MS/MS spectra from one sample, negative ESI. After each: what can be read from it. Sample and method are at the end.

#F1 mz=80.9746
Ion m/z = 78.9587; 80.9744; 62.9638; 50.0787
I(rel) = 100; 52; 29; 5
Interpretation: The ion is H2O3P-. May be an in-source fragment. tR 2.1 min. Energy setting: 35.

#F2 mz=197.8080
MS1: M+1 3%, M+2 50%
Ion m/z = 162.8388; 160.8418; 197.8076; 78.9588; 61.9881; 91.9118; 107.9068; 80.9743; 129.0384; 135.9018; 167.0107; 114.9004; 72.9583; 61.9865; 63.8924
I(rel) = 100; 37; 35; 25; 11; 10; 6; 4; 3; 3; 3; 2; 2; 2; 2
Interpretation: Reads as inorganic or metal-containing ion. tR 2.1 min. Energy setting: 35.

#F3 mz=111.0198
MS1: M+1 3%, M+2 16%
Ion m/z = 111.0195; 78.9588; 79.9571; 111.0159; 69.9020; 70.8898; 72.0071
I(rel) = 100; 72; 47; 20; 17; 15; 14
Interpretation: Reads as inorganic or metal-containing ion. tR 2.1 min. Energy setting: 35.

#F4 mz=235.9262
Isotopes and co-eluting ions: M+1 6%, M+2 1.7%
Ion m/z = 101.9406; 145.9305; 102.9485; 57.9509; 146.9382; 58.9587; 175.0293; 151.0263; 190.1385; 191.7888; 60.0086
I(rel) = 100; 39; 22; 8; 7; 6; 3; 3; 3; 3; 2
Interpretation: Reads as inorganic or metal-containing ion. tR 2.1 min. Energy setting: 35.

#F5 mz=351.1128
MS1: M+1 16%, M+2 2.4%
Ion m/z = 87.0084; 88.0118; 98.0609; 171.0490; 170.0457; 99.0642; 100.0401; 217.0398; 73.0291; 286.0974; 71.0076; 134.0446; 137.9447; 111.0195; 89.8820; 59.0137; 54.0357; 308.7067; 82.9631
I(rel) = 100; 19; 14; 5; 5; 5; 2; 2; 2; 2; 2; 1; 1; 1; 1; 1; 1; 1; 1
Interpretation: Likely formula C13H21NO10 ([M-H]-, ion C13H20NO10-). Likely class: Organooxygen compounds. What was isolated is the M+1 isotope of that ion. tR 2.1 min. Energy setting: 35.

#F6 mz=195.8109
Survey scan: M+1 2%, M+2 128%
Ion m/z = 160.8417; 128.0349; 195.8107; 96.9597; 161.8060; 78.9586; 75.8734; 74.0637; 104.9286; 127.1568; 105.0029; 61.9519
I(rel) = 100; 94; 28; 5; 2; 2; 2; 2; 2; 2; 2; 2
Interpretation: Reads as inorganic or metal-containing ion. tR 2.1 min. Energy setting: 35.

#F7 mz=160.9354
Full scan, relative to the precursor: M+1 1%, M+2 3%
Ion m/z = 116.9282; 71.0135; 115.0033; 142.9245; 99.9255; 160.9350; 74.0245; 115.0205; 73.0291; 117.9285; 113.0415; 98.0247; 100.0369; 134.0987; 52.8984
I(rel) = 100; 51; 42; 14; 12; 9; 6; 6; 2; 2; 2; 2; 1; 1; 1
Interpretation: Likely iron adduct ion: FeCH3N3OS-. tR 2.1 min. Energy setting: 35.

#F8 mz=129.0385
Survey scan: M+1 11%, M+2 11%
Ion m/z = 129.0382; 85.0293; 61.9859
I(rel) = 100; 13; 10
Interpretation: Best ion formula, uncertain: C5H6NO3-. What was isolated is the M+1 isotope of that ion. tR 2.1 min. Energy setting: 35.

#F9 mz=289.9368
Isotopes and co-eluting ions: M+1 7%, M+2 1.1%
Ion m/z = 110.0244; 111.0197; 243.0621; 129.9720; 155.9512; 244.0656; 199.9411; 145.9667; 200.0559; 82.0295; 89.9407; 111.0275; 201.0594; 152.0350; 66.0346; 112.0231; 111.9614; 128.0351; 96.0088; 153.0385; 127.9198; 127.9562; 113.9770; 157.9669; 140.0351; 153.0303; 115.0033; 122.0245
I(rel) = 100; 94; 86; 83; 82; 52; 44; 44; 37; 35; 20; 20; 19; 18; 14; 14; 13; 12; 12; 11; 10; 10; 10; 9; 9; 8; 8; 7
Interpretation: Reads as inorganic or metal-containing ion. A better scan would help confirm this. tR 2.1 min. Energy setting: 35.

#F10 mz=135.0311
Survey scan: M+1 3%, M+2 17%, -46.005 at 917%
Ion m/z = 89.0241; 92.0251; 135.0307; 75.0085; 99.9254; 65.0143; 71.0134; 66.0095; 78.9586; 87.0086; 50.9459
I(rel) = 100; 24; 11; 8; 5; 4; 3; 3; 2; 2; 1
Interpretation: The ion is C5H3N4O-. tR 2.1 min. Energy setting: 35.

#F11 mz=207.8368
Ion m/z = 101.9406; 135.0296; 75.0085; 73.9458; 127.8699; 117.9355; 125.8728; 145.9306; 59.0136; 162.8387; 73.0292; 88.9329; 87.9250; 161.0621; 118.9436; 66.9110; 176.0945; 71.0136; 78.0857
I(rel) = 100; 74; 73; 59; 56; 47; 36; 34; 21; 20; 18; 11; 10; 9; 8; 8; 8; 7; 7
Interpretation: Reads as inorganic or metal-containing ion. The spectrum may be mixed. tR 2.1 min. Energy setting: 35.

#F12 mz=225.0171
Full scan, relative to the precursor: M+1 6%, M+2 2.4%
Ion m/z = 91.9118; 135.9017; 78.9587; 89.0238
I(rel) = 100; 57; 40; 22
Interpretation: Best ion formula, uncertain: C6H10O7P-. A better scan would help confirm this. Much of the strong signal is not assigned to this ion. tR 2.1 min. Energy setting: 35.

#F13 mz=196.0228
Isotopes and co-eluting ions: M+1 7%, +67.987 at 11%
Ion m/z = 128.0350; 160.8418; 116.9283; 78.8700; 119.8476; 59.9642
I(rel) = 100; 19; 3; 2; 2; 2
ion = C5H6NO3- loss of CHNaO2; -; -; -; -; -
Interpretation: Likely formula C5H7NO3 ([M-H+HCOONa]-, ion C6H7NNaO5-). This ion alone may not settle the call. tR 2.1 min. Energy setting: 35.

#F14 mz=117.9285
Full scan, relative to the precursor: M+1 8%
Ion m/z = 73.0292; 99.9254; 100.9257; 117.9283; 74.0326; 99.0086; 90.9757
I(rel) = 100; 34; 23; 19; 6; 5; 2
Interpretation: Reads as inorganic or metal-containing ion. A better scan would help confirm this. tR 2.1 min. Energy setting: 35.

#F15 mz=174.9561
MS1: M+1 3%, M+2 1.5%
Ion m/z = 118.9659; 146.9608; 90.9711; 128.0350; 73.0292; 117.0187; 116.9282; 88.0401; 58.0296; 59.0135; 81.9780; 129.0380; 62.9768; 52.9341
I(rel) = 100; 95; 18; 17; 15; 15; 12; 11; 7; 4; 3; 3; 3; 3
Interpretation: Reads as inorganic or metal-containing ion. tR 2.1 min. Energy setting: 35.

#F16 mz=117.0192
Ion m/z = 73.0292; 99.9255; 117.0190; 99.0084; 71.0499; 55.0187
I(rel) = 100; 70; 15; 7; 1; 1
ion = C3H5O2- loss of CO2; -; C4H5O4- precursor; C4H3O3- loss of H2O; -; -
Interpretation: Likely Succinic acid, O=C(O)CCC(=O)O (C4H6O4, [M-H]-). The spectrum may be mixed. tR 2.1 min. Energy setting: 35.
Chance of each structure for C4H6O4 [M-H]-: Succinic acid, O=C(O)CCC(=O)O 0.75; other 0.25

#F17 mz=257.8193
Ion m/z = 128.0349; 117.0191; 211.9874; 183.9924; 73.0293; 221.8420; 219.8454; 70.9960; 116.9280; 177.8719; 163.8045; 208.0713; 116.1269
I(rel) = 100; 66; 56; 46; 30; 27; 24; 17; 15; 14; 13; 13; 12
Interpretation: Reads as inorganic or metal-containing ion. A better scan would help confirm this. The spectrum may be mixed. tR 2.1 min. Energy setting: 35.

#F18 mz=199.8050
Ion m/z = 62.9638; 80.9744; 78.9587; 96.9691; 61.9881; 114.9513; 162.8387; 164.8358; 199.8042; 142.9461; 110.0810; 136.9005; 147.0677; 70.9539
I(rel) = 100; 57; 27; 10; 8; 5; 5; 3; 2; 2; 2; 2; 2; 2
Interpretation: Reads as inorganic or metal-containing ion. The spectrum may be mixed. tR 2.1 min. Energy setting: 35.

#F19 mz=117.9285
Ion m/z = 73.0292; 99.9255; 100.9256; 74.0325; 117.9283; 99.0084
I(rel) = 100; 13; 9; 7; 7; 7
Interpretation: Reads as inorganic or metal-containing ion. A better scan would help confirm this. The spectrum may be mixed. tR 2.1 min. Energy setting: 35.

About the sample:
Species: Homo sapiens
Acquired on: Thermo Fusion Tribrid Orbitrap
Treatment: before FMT-AID
Clinical group: ulcerative colitis
Material: colon biopsy
Sample: sample source: Biopsy; factor: Pre-FMT; chromatography: Reversed phase; ACQUITY UPLC CSH C18 (100 x 1 mm, 1.7 um)
Project: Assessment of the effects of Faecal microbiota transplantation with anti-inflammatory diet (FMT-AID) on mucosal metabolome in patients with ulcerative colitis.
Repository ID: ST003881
